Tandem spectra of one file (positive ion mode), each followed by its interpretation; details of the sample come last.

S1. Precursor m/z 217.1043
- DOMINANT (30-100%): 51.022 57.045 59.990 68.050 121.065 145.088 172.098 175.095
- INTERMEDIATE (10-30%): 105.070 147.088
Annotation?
Neutral losses: C2H2O to 175.095. By mass alone: 105.070 C8H9+, 68.050 C4H6N+, 51.022 C4H3+. No confident formula. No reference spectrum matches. It comes off at 8.5 min.

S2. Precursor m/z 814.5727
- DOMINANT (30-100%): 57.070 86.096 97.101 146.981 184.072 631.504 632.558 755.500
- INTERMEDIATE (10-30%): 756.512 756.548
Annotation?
Likely the lipid PC O-38:6 (C46H82NO7P, [M+Na]+). This scan alone may not settle the call. (p = 0.73). It comes off at 8.5 min.
Peaks: 756.548 C46H77O6P+• | 755.500 C43H73NaO7P+ (loss of C3H9N) | 146.981 C2H5NaO4P+ | 97.101 C7H13+ | 86.096 C5H12N+ | 57.070 C4H9+

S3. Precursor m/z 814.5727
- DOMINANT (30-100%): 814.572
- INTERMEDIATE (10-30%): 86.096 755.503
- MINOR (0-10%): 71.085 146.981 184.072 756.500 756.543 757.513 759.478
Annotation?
The ion is C46H82NNaO7P+. This scan alone may not settle the call. It comes off at 8.5 min.

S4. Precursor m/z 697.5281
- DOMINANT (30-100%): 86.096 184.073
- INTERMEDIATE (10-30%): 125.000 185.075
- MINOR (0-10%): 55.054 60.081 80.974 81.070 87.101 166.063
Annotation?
C39H74N2O6P+; most likely C39H73N2O6P as [M+H]+. No structure assigned. (p = 0.75). It comes off at 8.5 min.
Peaks: 184.073 C5H15NO4P+ | 125.000 C2H6O4P+ | 86.096 C5H12N+ | 60.081 C3H10N+ | 55.054 C4H7+

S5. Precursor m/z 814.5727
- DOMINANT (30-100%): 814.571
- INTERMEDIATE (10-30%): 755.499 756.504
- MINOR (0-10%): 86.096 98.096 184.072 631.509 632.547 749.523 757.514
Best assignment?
Likely the lipid PC O-38:6 (C46H82NO7P, [M+Na]+). (p = 0.73). It comes off at 8.5 min.
Peaks: 814.571 C46H82NNaO7P+ precursor | 757.514 C43H75NaO7P+ (loss of C3H7N) | 756.504 C43H74NaO7P+• | 755.499 C43H73NaO7P+ (loss of C3H9N) | 184.072 C9H12O4+• | 98.096 C6H12N+ | 86.096 C5H12N+

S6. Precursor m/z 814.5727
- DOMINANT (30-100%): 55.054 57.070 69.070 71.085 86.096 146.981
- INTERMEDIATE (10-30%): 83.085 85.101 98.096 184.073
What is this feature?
Likely the lipid PC O-38:6 (C46H82NO7P, [M+Na]+). This scan alone may not settle the call. (p = 0.73). It comes off at 8.5 min.
Peaks: 146.981 C2H5NaO4P+ | 98.096 C6H12N+ | 86.096 C5H12N+ | 85.101 C6H13+ | 83.085 C6H11+ | 71.085 C5H11+ | 69.070 C5H9+ | 57.070 C4H9+ | 55.054 C4H7+

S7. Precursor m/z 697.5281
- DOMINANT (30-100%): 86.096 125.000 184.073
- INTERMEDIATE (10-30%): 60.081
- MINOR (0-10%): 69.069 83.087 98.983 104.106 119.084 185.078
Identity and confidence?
C39H74N2O6P+; most likely C39H73N2O6P as [M+H]+. No structure assigned. (p = 0.75). It comes off at 8.5 min.
Peaks: 184.073 C5H15NO4P+ | 125.000 C2H6O4P+ | 119.084 C9H11+ | 86.096 C5H12N+ | 69.069 C5H9+ | 60.081 C3H10N+

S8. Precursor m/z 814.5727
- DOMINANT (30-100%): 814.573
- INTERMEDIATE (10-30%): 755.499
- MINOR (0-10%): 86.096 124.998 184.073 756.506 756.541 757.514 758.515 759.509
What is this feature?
Likely the lipid PC O-38:6 (C46H82NO7P, [M+Na]+). (p = 0.72). It comes off at 8.6 min.
Peaks: 814.573 C46H82NNaO7P+ precursor | 757.514 C43H75NaO7P+ (loss of C3H7N) | 756.506 C43H74NaO7P+• | 755.499 C43H73NaO7P+ (loss of C3H9N) | 86.096 C5H12N+

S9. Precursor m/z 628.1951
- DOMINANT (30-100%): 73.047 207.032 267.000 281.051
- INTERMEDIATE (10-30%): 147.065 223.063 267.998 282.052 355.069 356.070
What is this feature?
No confident formula. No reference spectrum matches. It comes off at 8.6 min.

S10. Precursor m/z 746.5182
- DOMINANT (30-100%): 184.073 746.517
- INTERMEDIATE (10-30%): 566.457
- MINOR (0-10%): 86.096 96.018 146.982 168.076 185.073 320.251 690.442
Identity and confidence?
Neutral losses: C6H12O6 to 566.457. By mass alone: 168.076 C7H10N3O2+, 86.096 C5H12N+. No confident formula. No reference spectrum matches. It comes off at 8.6 min.

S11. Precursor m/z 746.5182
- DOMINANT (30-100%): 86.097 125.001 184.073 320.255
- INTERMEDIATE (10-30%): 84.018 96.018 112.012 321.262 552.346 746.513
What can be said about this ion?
By mass alone: 86.097 C5H12N+. No confident formula. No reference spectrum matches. It comes off at 8.6 min.

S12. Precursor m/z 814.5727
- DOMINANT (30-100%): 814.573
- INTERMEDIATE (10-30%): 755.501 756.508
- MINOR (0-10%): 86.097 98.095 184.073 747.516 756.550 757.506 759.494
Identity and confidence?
Likely the lipid PC O-38:6 (C46H82NO7P, [M+Na]+). (p = 0.74). It comes off at 8.6 min.
Peaks: 814.573 C46H82NNaO7P+ precursor | 756.508 C43H74NaO7P+• | 755.501 C43H73NaO7P+ (loss of C3H9N) | 86.097 C5H12N+

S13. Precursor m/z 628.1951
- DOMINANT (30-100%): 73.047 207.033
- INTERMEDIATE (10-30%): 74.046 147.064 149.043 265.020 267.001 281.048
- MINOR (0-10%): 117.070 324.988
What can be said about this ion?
Likely siloxane background ion. (p = 0.95). It comes off at 8.6 min.

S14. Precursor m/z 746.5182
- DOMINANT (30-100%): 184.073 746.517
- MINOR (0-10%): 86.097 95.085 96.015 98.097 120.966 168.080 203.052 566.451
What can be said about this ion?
By mass alone: 98.097 C6H12N+, 95.085 C7H11+, 86.097 C5H12N+. No confident formula. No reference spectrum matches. It comes off at 8.6 min.

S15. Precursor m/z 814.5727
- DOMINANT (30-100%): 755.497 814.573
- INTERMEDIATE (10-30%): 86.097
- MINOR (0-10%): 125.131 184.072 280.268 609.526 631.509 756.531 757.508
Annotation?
C46H82NNaO7P+; most likely C46H82NO7P as [M+Na]+. No structure assigned. Class: Glycerophospholipids. (p = 0.74). It comes off at 8.6 min.
Peaks: 814.573 C46H82NNaO7P+ precursor | 755.497 C43H73NaO7P+ (loss of C3H9N) | 609.526 C41H69O3+ | 125.131 C9H17+ | 86.097 C5H12N+

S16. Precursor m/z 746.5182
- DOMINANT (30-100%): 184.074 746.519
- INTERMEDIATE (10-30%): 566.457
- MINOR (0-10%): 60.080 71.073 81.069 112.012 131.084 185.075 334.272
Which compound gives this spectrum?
Neutral losses: C6H12O6 to 566.457. By mass alone: 81.069 C6H9+, 60.080 C3H10N+. No confident formula. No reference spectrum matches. It comes off at 8.6 min.

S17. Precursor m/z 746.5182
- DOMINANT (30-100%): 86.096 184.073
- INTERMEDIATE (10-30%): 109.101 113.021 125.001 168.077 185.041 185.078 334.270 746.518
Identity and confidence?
By mass alone: 109.101 C8H13+, 86.096 C5H12N+. No confident formula. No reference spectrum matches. It comes off at 8.7 min.

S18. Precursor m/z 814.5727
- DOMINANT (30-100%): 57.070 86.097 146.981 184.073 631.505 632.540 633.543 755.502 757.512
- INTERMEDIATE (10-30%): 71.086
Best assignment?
C46H82NNaO7P+; most likely C46H82NO7P as [M+Na]+. No structure assigned. Class: Glycerophospholipids. (p = 0.81). It comes off at 8.7 min.
Peaks: 757.512 C43H75NaO7P+ (loss of C3H7N) | 755.502 C43H73NaO7P+ (loss of C3H9N) | 146.981 C2H5NaO4P+ | 86.097 C5H12N+ | 71.086 C5H11+ | 57.070 C4H9+

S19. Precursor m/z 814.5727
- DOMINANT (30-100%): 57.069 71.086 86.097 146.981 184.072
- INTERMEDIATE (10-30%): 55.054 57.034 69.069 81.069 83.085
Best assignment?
Likely the lipid PC O-38:6 (C46H82NO7P, [M+Na]+). This scan alone may not settle the call. (p = 0.72). It comes off at 8.7 min.
Peaks: 146.981 C2H5NaO4P+ | 86.097 C5H12N+ | 83.085 C6H11+ | 81.069 C6H9+ | 71.086 C5H11+ | 57.069 C4H9+ | 57.034 C3H5O+ | 55.054 C4H7+

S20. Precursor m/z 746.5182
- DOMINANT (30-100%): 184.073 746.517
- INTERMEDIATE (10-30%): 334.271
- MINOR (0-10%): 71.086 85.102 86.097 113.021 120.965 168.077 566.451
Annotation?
By mass alone: 86.097 C5H12N+, 71.086 C5H11+. No confident formula. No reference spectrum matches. It comes off at 8.7 min.

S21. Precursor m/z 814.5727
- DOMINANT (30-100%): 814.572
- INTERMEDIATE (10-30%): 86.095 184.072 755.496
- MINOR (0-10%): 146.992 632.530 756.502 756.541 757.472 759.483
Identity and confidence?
Ion formula probably C46H82NNaO7P+. Class: Glycerophospholipids. (p = 0.57). It comes off at 8.7 min.
Peaks: 814.572 C46H82NNaO7P+ precursor | 755.496 C43H73NaO7P+ (loss of C3H9N)

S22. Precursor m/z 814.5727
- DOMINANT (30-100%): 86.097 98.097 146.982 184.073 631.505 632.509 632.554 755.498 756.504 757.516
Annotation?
Ion formula probably C46H82NNaO7P+. Class: Glycerophospholipids. (p = 0.57). It comes off at 8.7 min.
Peaks: 757.516 C43H75NaO7P+ (loss of C3H7N) | 756.504 C43H74NaO7P+• | 755.498 C43H73NaO7P+ (loss of C3H9N) | 146.982 C2H5NaO4P+ | 98.097 C6H12N+ | 86.097 C5H12N+

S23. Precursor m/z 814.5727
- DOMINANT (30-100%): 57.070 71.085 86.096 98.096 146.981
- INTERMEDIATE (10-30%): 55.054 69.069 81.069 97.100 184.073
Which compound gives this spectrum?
A weak lead: PC O-38:6, C46H82NO7P, [M+Na]+. This scan alone may not settle the call. (p = 0.66). It comes off at 8.7 min.
Peaks: 146.981 C2H5NaO4P+ | 98.096 C6H12N+ | 97.100 C7H13+ | 86.096 C5H12N+ | 81.069 C6H9+ | 71.085 C5H11+ | 69.069 C5H9+ | 57.070 C4H9+ | 55.054 C4H7+

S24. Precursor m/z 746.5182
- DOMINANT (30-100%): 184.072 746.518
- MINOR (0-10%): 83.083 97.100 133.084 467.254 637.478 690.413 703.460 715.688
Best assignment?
By mass alone: 97.100 C7H13+. No confident formula. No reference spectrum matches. It comes off at 8.7 min.

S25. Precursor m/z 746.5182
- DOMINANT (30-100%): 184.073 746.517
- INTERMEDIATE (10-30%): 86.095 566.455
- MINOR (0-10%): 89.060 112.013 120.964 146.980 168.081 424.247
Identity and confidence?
Neutral losses: C6H12O6 to 566.455. By mass alone: 89.060 C4H9O2+. No confident formula. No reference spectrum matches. It comes off at 8.7 min.

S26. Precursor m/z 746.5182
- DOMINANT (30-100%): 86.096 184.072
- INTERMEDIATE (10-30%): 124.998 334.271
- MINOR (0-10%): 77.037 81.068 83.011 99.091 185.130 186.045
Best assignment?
By mass alone: 99.091 C5H11N2+, 86.096 C5H12N+. No confident formula. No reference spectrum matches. It comes off at 8.7 min.

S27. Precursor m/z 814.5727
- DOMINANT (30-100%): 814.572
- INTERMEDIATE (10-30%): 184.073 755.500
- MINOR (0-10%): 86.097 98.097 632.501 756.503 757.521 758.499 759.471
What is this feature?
Likely the lipid PC O-38:6 (C46H82NO7P, [M+Na]+). (p = 0.73). It comes off at 8.7 min.
Peaks: 814.572 C46H82NNaO7P+ precursor | 755.500 C43H73NaO7P+ (loss of C3H9N) | 98.097 C6H12N+ | 86.097 C5H12N+

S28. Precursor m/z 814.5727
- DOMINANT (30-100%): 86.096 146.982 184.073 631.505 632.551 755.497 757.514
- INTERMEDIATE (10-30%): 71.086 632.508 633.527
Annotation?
C46H82NNaO7P+; most likely C46H82NO7P as [M+Na]+. No structure assigned. Class: Glycerophospholipids. (p = 0.75). It comes off at 8.7 min.
Peaks: 757.514 C43H75NaO7P+ (loss of C3H7N) | 755.497 C43H73NaO7P+ (loss of C3H9N) | 633.527 C43H69O3+ | 146.982 C2H5NaO4P+ | 86.096 C5H12N+ | 71.086 C5H11+

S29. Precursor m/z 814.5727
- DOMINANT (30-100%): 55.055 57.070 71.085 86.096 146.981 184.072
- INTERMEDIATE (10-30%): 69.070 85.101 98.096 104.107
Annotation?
A weak lead: PC O-38:6, C46H82NO7P, [M+Na]+. This scan alone may not settle the call. (p = 0.69). It comes off at 8.7 min.
Peaks: 184.072 C9H12O4+• | 146.981 C2H5NaO4P+ | 104.107 C5H14NO+ | 98.096 C6H12N+ | 86.096 C5H12N+ | 85.101 C6H13+ | 71.085 C5H11+ | 69.070 C5H9+ | 57.070 C4H9+ | 55.055 C4H7+

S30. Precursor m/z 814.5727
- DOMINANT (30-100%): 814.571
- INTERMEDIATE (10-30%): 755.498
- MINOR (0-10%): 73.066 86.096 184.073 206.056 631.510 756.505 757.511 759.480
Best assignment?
A weak lead: PC O-38:6, C46H82NO7P, [M+Na]+. (p = 0.64). It comes off at 8.7 min.
Peaks: 814.571 C46H82NNaO7P+ precursor | 757.511 C43H75NaO7P+ (loss of C3H7N) | 756.505 C43H74NaO7P+• | 755.498 C43H73NaO7P+ (loss of C3H9N) | 631.510 C43H67O3+ | 86.096 C5H12N+ | 73.066 C4H9O+

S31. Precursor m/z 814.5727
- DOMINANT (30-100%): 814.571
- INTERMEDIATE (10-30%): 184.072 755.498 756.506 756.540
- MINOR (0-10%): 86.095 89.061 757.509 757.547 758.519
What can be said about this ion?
C46H82NNaO7P+; most likely C46H82NO7P as [M+Na]+. No structure assigned. Class: Glycerophospholipids. (p = 0.85). It comes off at 8.7 min.
Peaks: 814.571 C46H82NNaO7P+ precursor | 758.519 C43H76NaO7P+• | 757.547 C44H79NaO6P+ (loss of C2H3NO) | 756.540 C44H78NaO6P+• | 756.506 C43H74NaO7P+• | 755.498 C43H73NaO7P+ (loss of C3H9N) | 184.072 C9H12O4+•

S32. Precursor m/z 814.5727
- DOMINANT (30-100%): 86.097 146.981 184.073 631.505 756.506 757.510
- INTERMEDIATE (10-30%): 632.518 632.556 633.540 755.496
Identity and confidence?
C46H82NNaO7P+; most likely C46H82NO7P as [M+Na]+. No structure assigned. Class: Glycerophospholipids. (p = 0.74). It comes off at 8.7 min.
Peaks: 757.510 C43H75NaO7P+ (loss of C3H7N) | 756.506 C43H74NaO7P+• | 755.496 C43H73NaO7P+ (loss of C3H9N) | 146.981 C2H5NaO4P+ | 86.097 C5H12N+

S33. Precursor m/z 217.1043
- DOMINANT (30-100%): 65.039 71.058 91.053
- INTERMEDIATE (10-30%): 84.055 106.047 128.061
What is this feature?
By mass alone: 91.053 C7H7+, 84.055 C3H6N3+, 65.039 C5H5+. Commonly read as 91.053 (benzyl or tropylium), though other structures fit. No confident formula. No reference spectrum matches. It comes off at 8.7 min.

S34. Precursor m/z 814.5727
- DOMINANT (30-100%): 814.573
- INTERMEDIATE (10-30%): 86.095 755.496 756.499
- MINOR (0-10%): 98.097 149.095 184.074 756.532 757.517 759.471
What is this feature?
The ion is C46H82NNaO7P+. This scan alone may not settle the call. It comes off at 8.7 min.

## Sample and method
Species: Tunicata
MS platform: 6545 Q-TOF LC/MS
Preparation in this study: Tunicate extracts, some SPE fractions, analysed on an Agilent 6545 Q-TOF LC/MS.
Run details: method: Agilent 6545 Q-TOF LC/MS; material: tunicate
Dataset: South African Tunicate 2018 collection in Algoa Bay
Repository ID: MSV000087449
